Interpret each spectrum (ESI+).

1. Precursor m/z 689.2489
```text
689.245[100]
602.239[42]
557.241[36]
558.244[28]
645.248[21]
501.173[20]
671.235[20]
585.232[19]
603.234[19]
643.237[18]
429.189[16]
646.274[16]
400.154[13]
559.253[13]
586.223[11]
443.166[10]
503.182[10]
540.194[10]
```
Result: Ranked ion formulas (unconfirmed): C32H41N4O11S+ (score 0.13, explains 95%). Precursor loses H2O to 671.235. Observed at 7.9 min.

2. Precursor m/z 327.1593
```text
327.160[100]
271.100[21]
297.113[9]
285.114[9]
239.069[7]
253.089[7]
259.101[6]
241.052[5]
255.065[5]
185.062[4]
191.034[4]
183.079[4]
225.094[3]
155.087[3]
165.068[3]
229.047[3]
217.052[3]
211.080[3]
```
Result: Ion formula C20H23O4+; adduct and structure open. A better scan would help confirm this. Observed at 8.0 min.

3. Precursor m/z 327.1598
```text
327.160[100] C20H23O4+ precursor
271.099[13]
239.070[11] C15H11O3+ loss of C5H12O
285.113[10] C17H17O4+ loss of C3H6
297.113[9] C18H17O4+ loss of C2H6
241.052[5]
259.098[5] C15H15O4+ loss of C5H8
183.083[4]
253.086[4] C16H13O3+ loss of C4H10O
255.066[3] C15H11O4+ loss of C5H12
211.076[3] C14H11O2+
213.055[2] C13H9O3+
217.049[2] C12H9O4+
225.092[2] C15H13O2+
256.070[2]
155.086[2] C12H11+
227.068[1] C14H11O3+
243.076[1]
```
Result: Likely formula C20H22O4 ([M+H]+, ion C20H23O4+). Confidence 0.96. Observed at 8.0 min.
Ranked candidates for C20H22O4 [M+H]+: 0.22 Dentatin, C=CC(C)(C)c1c2c(c(OC)c3ccc(=O)oc13)C=CC(C)(C)O2 | 0.17 C=CC(C)(C)c1c(OC)c2c(c3ccc(=O)oc13)OC(C)(C)C=C2 | 0.61 none of these

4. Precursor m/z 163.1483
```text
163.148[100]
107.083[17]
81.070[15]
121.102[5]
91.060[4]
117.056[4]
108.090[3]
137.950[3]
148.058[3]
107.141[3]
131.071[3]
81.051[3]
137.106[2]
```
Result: Best ion formula, uncertain: C12H19+. Observed at 8.0 min.

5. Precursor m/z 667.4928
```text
345.242[100]
346.247[19]
243.176[14] C17H23O+
125.057[13] C5H10NaO2+
349.140[11]
347.246[4]
81.030[4]
350.139[3]
667.488[3] C40H68NaO6+ precursor
143.068[3]
413.843[3]
```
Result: Best ion formula, uncertain: C40H68NaO6+. Confidence 0.57. Observed at 8.0 min.

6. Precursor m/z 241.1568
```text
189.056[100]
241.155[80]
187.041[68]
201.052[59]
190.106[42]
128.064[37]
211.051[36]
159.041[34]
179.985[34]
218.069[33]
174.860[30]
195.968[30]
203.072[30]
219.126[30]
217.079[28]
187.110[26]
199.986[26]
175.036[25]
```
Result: Ion formula C15H22NaO+; adduct and structure open. Another ion of the same compound would help confirm this. Some main peaks are unassigned, so the spectrum may be mixed. Observed at 8.1 min.

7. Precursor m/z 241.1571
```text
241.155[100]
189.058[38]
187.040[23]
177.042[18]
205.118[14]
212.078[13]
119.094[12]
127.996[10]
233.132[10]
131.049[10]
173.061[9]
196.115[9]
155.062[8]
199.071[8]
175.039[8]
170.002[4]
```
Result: Ion formula C15H22NaO+; adduct and structure open. Another ion of the same compound would help confirm this. Some main peaks are unassigned, so the spectrum may be mixed. Observed at 8.1 min.

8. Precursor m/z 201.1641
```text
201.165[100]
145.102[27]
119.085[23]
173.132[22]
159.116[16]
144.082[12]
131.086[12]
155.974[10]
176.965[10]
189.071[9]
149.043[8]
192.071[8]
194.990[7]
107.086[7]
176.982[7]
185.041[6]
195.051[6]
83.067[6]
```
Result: Ion formula C15H21+; adduct and structure open. Observed at 8.2 min.

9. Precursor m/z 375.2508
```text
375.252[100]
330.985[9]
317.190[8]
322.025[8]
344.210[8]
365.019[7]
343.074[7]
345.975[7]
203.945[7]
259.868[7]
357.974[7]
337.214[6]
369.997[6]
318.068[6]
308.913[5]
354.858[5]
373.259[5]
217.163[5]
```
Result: Best ion formula, uncertain: C21H36NaO4+. Another ion of the same compound would help confirm this. Observed at 8.2 min.

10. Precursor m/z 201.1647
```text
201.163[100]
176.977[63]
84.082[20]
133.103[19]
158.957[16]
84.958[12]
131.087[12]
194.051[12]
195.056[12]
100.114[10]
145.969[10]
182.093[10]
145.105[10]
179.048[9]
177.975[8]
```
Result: Precursor loses C5H8 to 133.103. Observed at 8.2 min.

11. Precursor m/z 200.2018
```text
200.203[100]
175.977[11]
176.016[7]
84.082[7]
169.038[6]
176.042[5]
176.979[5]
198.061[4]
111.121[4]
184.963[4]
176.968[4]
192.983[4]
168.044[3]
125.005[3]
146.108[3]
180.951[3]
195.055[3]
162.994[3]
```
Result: Best ion formula, uncertain: C12H26NO+. A better scan would help confirm this. Observed at 8.2 min.

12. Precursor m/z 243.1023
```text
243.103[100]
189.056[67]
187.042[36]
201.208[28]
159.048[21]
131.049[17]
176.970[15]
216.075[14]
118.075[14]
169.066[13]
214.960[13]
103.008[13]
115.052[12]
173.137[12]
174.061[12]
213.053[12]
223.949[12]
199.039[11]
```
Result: Best ion formula, uncertain: C15H15O3+. Observed at 8.2 min.

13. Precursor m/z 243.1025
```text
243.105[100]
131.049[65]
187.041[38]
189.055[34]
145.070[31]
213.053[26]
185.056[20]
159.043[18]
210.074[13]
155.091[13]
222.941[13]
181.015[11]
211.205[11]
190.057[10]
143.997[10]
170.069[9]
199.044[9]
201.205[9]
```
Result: Precursor loses C4H8 to 187.041. Observed at 8.2 min.

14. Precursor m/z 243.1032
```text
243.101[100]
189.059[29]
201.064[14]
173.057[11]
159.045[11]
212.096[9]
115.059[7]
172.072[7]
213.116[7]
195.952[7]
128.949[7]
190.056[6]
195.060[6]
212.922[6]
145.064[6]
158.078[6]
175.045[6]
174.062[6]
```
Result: Ion formula C15H15O3+; adduct and structure open. A better scan would help confirm this. Observed at 8.3 min.

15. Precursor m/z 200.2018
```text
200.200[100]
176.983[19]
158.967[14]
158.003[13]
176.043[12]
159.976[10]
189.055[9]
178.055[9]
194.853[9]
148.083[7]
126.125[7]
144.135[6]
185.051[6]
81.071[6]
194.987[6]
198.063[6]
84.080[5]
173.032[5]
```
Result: Best ion formula, uncertain: C12H26NO+. A better scan would help confirm this. Observed at 8.3 min.

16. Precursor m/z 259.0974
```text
259.098[100] C15H15O4+ precursor
205.051[20] C11H9O4+ loss of C4H6
229.049[13] C13H9O4+ loss of C2H6
217.049[9] C12H9O4+ loss of C3H6
201.055[8] C12H9O3+ loss of C3H6O
189.055[7] C11H9O3+ loss of C4H6O
252.953[7]
243.104[5]
161.060[5] C10H9O2+ loss of C5H6O2
231.103[4] C14H15O3+ loss of CO
177.059[4]
203.102[4]
218.052[4]
227.073[3]
219.068[3]
190.066[3]
234.947[2]
183.173[2]
```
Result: Likely formula C15H14O4 ([M+H]+, ion C15H15O4+). Confidence 0.79. Observed at 8.3 min.

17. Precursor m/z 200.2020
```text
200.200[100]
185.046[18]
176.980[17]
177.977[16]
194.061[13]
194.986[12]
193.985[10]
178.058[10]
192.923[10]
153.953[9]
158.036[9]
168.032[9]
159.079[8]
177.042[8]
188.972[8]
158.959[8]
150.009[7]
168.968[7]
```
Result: Best ion formula, uncertain: C12H26NO+. A better scan would help confirm this. Observed at 8.3 min.

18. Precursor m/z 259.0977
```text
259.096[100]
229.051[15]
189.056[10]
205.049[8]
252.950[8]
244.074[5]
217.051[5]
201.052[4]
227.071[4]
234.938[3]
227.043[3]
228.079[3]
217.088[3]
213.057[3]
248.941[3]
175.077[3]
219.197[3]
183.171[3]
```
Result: Best ion formula, uncertain: C15H15O4+. Observed at 8.4 min.

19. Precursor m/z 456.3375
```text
456.339[100] C31H42N3+ precursor
412.276[13] C28H34N3+ loss of C3H8
413.278[4]
368.212[3]
426.289[2] C29H36N3+ loss of C2H6
398.269[1]
273.099[1]
440.309[1] C30H38N3+ loss of CH4
412.940[1]
436.848[1]
113.923[1]
317.941[1]
413.219[1]
379.386[1]
329.139[1]
272.850[1]
427.301[1]
306.905[1]
```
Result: Tentatively ethyl violet, CCN(CC)c1ccc(C(=C2C=CC(=[N+](CC)CC)C=C2)c2ccc(N(CC)CC)cc2)cc1 (C31H42N3, [M]+). A better scan would help confirm this. Confidence 0.68. Observed at 8.5 min.
Ranked candidates for C31H42N3 [M]+: 0.68 ethyl violet, CCN(CC)c1ccc(C(=C2C=CC(=[N+](CC)CC)C=C2)c2ccc(N(CC)CC)cc2)cc1 | 0.32 none of these

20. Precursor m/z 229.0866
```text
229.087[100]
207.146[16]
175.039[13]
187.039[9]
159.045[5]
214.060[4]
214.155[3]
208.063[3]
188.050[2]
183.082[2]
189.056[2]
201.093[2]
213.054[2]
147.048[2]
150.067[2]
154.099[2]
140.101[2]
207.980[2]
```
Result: Likely formula C14H12O3 ([M+H]+, ion C14H13O3+). Observed at 8.6 min.

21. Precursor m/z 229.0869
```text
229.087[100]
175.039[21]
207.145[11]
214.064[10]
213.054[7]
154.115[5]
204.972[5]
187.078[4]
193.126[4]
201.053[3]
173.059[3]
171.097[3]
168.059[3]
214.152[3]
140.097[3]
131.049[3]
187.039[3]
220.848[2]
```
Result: Best ion formula, uncertain: C14H13O3+. Observed at 8.6 min.

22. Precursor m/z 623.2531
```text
623.251[100] C35H35N4O7+ precursor
605.237[23] C35H33N4O6+ loss of H2O
545.226[19] C31H33N2O7+ loss of C4H2N2
573.211[19] C34H29N4O5+ loss of CH6O2
546.220[10] C30H32N3O7+ loss of C5H3N
606.254[8]
517.221[7]
535.223[7] C33H31N2O5+ loss of C2H4N2O2
490.197[6]
500.183[6]
499.218[6]
491.214[5] C28H31N2O6+
501.225[5]
564.225[4]
471.219[4]
574.218[4]
463.212[4]
501.177[4]
```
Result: Best ion formula, uncertain: C35H35N4O7+. Confidence 0.60. Observed at 8.6 min.
Ranked candidates for C35H34N4O7 [M+H]+: 0.10 CCC1=C(C)c2cc3nc(cc4[nH]c(c5c6[nH]c(cc1n2)c(C)c6C(=O)OC5=O)C(CCC(=O)OC)C4C)C(C)=C3C=CC(=O)O | 0.90 none of these

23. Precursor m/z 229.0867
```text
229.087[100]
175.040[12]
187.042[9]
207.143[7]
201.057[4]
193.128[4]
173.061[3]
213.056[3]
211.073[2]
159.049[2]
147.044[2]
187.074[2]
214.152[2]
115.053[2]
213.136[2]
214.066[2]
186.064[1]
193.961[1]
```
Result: Likely formula C14H12O3 ([M+H]+, ion C14H13O3+). Observed at 8.6 min.

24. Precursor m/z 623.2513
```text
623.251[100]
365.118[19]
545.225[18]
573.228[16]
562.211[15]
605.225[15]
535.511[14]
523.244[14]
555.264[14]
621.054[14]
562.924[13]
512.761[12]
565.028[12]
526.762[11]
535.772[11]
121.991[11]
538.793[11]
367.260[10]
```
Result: Best ion formula, uncertain: C35H35N4O7+. A better scan would help confirm this. Observed at 8.7 min.

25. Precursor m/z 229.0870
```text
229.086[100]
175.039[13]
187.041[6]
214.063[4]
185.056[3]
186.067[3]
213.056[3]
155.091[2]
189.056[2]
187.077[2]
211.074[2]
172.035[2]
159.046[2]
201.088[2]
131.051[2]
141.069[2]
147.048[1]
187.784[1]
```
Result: Ion formula C14H13O3+; adduct and structure open. A better scan would help confirm this. Observed at 8.7 min.

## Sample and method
Species: Citrus sinensis
Mass spectrometer: maXis 4G
Preparation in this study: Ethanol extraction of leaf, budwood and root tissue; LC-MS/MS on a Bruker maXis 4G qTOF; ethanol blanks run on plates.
Genotype: rootstock Sour Orange
Disease rating: 4
Setting: orchard grove
Strain: Parson Brown scion
Health: Sick
Material: Leaf
Extract: ethanol
Study: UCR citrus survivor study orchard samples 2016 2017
